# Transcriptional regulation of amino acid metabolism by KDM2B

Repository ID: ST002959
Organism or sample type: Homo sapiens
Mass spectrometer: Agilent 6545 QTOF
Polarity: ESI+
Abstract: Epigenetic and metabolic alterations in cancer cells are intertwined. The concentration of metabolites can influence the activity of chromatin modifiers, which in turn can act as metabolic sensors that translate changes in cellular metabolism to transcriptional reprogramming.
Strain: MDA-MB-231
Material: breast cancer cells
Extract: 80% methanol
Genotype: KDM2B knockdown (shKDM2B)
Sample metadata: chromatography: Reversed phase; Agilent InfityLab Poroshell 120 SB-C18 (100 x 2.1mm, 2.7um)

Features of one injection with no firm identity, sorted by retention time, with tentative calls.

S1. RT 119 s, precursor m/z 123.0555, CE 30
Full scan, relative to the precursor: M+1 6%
78.0349|7[C5H4N+] 80.0503|82[C5H6N+] 96.0449|23[C5H6NO+] 106.0290|12[C6H4NO+] 123.0557|1000[C6H7N2O+ (precursor)]
Call: Likely Nicotinamide, NC(=O)c1cccnc1 (C6H6N2O, [M+H]+). Class: Pyridines and derivatives.
Candidates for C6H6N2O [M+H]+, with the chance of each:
  Nicotinamide, NC(=O)c1cccnc1 0.90
  none of these 0.10

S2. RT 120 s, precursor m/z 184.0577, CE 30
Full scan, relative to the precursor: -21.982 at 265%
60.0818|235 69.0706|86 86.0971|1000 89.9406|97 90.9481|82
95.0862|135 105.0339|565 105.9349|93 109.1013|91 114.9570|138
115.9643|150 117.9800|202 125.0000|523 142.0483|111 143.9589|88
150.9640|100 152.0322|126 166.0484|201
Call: C6H11NNaO4+; most likely C6H11NO4 as [M+Na]+. No structure assigned.

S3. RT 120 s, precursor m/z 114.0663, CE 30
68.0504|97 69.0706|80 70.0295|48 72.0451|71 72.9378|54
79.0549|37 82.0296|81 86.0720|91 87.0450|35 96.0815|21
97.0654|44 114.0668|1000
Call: Tentative composition C4H8N3O+.
